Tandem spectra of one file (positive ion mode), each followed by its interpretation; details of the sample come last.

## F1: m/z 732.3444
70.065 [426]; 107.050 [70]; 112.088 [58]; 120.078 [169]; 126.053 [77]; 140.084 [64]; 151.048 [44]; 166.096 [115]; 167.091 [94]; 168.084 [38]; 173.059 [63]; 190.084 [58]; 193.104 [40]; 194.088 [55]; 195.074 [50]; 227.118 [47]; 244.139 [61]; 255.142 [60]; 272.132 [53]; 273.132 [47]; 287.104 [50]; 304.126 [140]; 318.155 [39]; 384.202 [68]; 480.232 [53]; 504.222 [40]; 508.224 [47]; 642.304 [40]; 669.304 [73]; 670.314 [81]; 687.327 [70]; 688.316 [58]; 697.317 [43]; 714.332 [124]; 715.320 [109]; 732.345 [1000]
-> C36H46N9O8+; most likely C36H45N9O8 as [M+H]+. No structure assigned. RT = 1.4 min.
Possible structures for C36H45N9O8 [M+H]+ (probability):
- cyclotheonamide A, N=C(N)NCCCC1NC(=O)C2CCCN2C(=O)C(NC=O)CNC(=O)C=CC(Cc2ccc(O)cc2)NC(=O)C(Cc2ccccc2)NC(=O)C1=O: 0.38
- N=C(N)N1CCCC2NC(=O)C3CCCN3C(=O)C(NC=O)CNC(=O)C=CC(Cc3ccc(O)cc3)NC(=O)C(Cc3ccccc3)NC(=O)C21O: 0.08
- NC1=NC(=O)C2(O)C(NC(=O)C3CCCN3C(=O)C(CNC(=O)CC3NC(Cc4ccccc4)C(=O)NC3Cc3ccc(O)cc3)NC=O)CCCN12: 0.03
- not listed: 0.51
Peak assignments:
- m/z 70.065 C4H8N+
- m/z 107.050 C7H7O+
- m/z 166.096 C8H12N3O+
- m/z 167.091 C6H15O5+
- m/z 173.059 C11H9O2+
- m/z 190.084 C7H8N7+
- m/z 227.118 C14H15N2O+
- m/z 244.139 C9H18N5O3+
- m/z 670.314 C34H40N9O6+ (loss of C2H6O2)
- m/z 687.327 C35H43N8O7+ (loss of CH3NO)
- m/z 688.316 C34H42N9O7+ (loss of C2H4O)
- m/z 714.332 C36H44N9O7+ (loss of H2O)
- m/z 715.320 C36H43N8O8+ (loss of NH3)
- m/z 732.345 C36H46N9O8+ precursor

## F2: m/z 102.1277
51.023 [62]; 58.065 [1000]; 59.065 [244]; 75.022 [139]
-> Likely Triethylamine, CCN(CC)CC (C6H15N, [M+H]+). RT = 1.6 min.
Possible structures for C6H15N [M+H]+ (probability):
- Triethylamine, CCN(CC)CC: 0.75
- not listed: 0.25
Peak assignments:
- m/z 58.065 C3H8N+ (loss of C3H8)

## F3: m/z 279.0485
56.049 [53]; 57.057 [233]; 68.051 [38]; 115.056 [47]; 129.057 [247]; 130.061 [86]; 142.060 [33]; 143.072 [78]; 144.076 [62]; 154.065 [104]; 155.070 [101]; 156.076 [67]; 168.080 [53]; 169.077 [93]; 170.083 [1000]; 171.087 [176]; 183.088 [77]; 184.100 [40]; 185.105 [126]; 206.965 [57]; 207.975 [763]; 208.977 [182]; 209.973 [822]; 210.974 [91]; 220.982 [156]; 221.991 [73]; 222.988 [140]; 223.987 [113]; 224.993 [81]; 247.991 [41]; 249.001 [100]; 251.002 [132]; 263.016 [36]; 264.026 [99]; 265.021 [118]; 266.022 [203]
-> Ion formula probably C13H16BrN2+. RT = 1.6 min

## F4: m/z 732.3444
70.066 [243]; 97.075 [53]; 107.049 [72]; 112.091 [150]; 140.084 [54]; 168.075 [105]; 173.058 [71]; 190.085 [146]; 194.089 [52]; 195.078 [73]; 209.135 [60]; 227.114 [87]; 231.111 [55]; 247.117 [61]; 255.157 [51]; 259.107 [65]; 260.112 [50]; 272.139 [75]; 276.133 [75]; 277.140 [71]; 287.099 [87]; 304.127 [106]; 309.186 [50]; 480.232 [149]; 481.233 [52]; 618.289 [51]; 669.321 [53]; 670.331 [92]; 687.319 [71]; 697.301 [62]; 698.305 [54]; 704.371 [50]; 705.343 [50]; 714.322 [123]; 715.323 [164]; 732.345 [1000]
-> C36H46N9O8+; most likely C36H45N9O8 as [M+H]+. No structure assigned. RT = 1.4 min.
Possible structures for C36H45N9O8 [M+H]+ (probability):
- cyclotheonamide A, N=C(N)NCCCC1NC(=O)C2CCCN2C(=O)C(NC=O)CNC(=O)C=CC(Cc2ccc(O)cc2)NC(=O)C(Cc2ccccc2)NC(=O)C1=O: 0.38
- N=C(N)N1CCCC2NC(=O)C3CCCN3C(=O)C(NC=O)CNC(=O)C=CC(Cc3ccc(O)cc3)NC(=O)C(Cc3ccccc3)NC(=O)C21O: 0.04
- not listed: 0.58
Peak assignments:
- m/z 70.066 C4H8N+
- m/z 97.075 C5H9N2+
- m/z 107.049 C7H7O+
- m/z 259.107 C14H15N2O3+
- m/z 272.139 C15H18N3O2+
- m/z 687.319 C35H43N8O7+ (loss of CH3NO)
- m/z 698.305 C35H40N9O7+ (loss of CH6O)
- m/z 715.323 C36H43N8O8+ (loss of NH3)
- m/z 732.345 C36H46N9O8+ precursor

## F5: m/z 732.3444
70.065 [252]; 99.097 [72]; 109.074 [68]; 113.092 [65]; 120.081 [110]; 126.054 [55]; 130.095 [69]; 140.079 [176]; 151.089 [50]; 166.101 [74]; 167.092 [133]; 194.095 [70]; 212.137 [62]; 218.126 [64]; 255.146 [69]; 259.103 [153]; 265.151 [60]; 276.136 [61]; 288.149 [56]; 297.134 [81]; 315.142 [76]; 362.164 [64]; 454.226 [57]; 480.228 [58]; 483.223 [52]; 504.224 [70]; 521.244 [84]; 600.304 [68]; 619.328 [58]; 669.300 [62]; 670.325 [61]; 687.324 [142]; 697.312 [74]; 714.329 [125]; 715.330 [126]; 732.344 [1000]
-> Ion formula probably C36H46N9O8+. This scan alone may not settle the call. RT = 1.4 min.
Possible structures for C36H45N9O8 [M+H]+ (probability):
- cyclotheonamide A, N=C(N)NCCCC1NC(=O)C2CCCN2C(=O)C(NC=O)CNC(=O)C=CC(Cc2ccc(O)cc2)NC(=O)C(Cc2ccccc2)NC(=O)C1=O: 0.24
- not listed: 0.76
Peak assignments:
- m/z 70.065 C4H8N+
- m/z 120.081 C8H10N+
- m/z 126.054 C6H8NO2+
- m/z 194.095 C14H12N+
- m/z 600.304 C31H38N9O4+ (loss of C5H8O4)
- m/z 619.328 C33H43N6O6+ (loss of C3H3N3O2)
- m/z 687.324 C35H43N8O7+ (loss of CH3NO)
- m/z 697.312 C36H41N8O7+ (loss of H2O + NH3)
- m/z 714.329 C36H44N9O7+ (loss of H2O)
- m/z 732.344 C36H46N9O8+ precursor

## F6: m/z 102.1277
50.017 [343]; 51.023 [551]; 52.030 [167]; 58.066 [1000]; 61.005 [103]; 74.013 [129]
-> Likely Triethylamine, CCN(CC)CC (C6H15N, [M+H]+). RT = 1.5 min

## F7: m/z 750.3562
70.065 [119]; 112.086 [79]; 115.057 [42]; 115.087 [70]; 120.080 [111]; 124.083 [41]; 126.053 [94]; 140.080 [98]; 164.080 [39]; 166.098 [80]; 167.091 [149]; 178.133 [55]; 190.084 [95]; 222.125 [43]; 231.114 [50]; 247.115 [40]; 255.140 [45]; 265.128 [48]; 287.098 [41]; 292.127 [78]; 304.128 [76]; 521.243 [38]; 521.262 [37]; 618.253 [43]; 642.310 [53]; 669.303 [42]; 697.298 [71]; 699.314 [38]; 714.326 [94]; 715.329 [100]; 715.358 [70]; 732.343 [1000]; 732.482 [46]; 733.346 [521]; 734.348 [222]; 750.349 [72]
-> Losses from the precursor: H2O to 732.343. Low-mass fragments fit 115.087 C5H11N2O+, 70.065 C4H8N+. Ranked ion formulas (unconfirmed): C45H45FN7O3+, score 0.50; C42H51F3N3O4S+, score 0.50. RT = 1.3 min

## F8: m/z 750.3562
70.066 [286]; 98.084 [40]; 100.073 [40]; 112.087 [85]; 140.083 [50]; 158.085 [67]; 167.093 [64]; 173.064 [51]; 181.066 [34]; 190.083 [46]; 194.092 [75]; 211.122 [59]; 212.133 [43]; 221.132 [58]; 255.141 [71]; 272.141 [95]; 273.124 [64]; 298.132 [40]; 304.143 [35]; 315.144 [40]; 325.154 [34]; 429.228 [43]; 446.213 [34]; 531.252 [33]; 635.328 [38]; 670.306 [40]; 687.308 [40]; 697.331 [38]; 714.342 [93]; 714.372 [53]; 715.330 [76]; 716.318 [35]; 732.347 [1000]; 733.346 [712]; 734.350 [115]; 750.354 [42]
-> Losses from the precursor: H2O to 732.347. Low-mass fragments fit 70.066 C4H8N+. RT = 1.3 min

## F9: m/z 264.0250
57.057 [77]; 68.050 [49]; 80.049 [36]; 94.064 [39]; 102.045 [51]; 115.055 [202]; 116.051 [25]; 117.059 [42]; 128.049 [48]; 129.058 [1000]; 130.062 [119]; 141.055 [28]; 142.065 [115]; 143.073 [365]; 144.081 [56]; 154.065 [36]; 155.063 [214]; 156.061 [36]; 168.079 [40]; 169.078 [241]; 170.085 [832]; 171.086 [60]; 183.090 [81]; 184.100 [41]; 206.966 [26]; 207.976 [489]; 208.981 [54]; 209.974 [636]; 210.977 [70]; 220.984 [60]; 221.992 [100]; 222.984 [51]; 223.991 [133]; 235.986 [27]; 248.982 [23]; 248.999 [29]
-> Unassigned. RT = 1.5 min

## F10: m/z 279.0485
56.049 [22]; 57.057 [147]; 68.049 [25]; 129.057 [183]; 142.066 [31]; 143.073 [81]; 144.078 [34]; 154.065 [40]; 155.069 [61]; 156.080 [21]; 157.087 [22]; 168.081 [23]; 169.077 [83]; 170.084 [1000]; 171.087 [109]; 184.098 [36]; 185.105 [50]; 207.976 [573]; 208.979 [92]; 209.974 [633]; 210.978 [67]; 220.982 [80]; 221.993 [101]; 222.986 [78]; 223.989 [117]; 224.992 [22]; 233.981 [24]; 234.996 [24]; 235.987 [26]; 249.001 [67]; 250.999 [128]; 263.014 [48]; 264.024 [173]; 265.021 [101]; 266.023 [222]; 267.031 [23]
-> Ion formula probably C13H16BrN2+. RT = 1.5 min

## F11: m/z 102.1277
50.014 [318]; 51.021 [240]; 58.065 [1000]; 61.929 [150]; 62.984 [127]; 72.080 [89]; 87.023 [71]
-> Likely Triethylamine, CCN(CC)CC (C6H15N, [M+H]+). RT = 1.5 min.
Possible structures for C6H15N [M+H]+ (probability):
- Triethylamine, CCN(CC)CC: 0.74
- not listed: 0.26
Peak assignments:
- m/z 58.065 C3H8N+ (loss of C3H8)
- m/z 72.080 C4H10N+ (loss of C2H6)

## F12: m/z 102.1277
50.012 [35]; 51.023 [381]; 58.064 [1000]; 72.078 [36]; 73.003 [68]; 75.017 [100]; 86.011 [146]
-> Likely Triethylamine, CCN(CC)CC (C6H15N, [M+H]+). RT = 1.5 min.
Possible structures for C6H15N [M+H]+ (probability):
- Triethylamine, CCN(CC)CC: 0.75
- not listed: 0.25
Peak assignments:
- m/z 58.064 C3H8N+ (loss of C3H8)

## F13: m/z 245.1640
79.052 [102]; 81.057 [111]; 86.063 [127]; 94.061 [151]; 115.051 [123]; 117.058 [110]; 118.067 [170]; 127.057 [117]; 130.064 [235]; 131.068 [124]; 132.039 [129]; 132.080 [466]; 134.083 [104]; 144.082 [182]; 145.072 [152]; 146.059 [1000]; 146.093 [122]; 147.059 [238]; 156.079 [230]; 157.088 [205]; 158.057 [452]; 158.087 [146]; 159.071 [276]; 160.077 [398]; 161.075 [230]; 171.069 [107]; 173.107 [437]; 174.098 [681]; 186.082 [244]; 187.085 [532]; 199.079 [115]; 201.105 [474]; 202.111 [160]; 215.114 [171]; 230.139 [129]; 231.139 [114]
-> Ion formula probably C15H21N2O+. Much of the strong signal is not assigned to this ion. RT = 1.4 min

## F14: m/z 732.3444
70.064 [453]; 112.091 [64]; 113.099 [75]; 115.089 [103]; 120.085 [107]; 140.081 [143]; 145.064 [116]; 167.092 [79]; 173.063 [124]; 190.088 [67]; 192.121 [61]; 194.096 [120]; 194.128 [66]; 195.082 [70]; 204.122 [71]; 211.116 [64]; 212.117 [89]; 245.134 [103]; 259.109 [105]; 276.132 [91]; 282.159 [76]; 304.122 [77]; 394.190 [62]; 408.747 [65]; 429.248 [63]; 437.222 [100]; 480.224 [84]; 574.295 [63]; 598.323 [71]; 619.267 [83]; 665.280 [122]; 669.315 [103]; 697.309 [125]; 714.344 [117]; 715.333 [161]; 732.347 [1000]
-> C36H46N9O8+; most likely C36H45N9O8 as [M+H]+. No structure assigned. RT = 1.4 min.
Possible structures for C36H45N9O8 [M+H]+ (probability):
- cyclotheonamide A, N=C(N)NCCCC1NC(=O)C2CCCN2C(=O)C(NC=O)CNC(=O)C=CC(Cc2ccc(O)cc2)NC(=O)C(Cc2ccccc2)NC(=O)C1=O: 0.38
- NC1=NC(=O)C2(O)C(NC(=O)C3CCCN3C(=O)C(CNC(=O)C=CC(Cc3ccc(O)cc3)NC(=O)C(N)Cc3ccccc3)NC=O)CCCN12: 0.05
- N=C(N)N1CCCC2NC(=O)C3CCCN3C(=O)C(NC=O)CNC(=O)C=CC(Cc3ccc(O)cc3)NC(=O)C(Cc3ccccc3)NC(=O)C21O: 0.04
- N=C1NC(=O)C2(O)C(NC(=O)C3CCCN3C(=O)C=CC(Cc3ccc(O)cc3)NC(=O)C(Cc3ccccc3)NC(=O)C(CN)NC=O)CCCN12: 0.03
- NC1=NC(=O)C2(O)C(NC(=O)C3CCCN3C(=O)C(CNC(=O)CC3NC(Cc4ccccc4)C(=O)NC3Cc3ccc(O)cc3)NC=O)CCCN12: 0.03
- not listed: 0.47
Peak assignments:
- m/z 70.064 C4H8N+
- m/z 140.081 C6H10N3O+
- m/z 145.064 C10H9O+
- m/z 190.088 C11H12NO2+
- m/z 194.096 C14H12N+
- m/z 194.128 C10H16N3O+
- m/z 212.117 C13H14N3+
- m/z 282.159 C17H20N3O+
- m/z 665.280 C35H37N8O6+ (loss of CH9NO2)
- m/z 669.315 C35H41N8O6+ (loss of CH5NO2)
- m/z 697.309 C36H41N8O7+ (loss of H2O + NH3)
- m/z 732.347 C36H46N9O8+ precursor

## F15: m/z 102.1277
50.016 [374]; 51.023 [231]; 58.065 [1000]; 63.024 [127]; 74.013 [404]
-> C6H16N+; most likely C6H15N as [M+H]+. No structure assigned. RT = 1.5 min

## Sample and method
Organism listed for the study: Marine sponges, algae and tunicates
Study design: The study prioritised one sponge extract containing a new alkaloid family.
Extract: n-BuOH partition of EtOH extract
Material: marine sponge n-BuOH extract
Method: UPLC-QTOF MS/MS, Agilent 6545
Title: Marine Specimens Lab
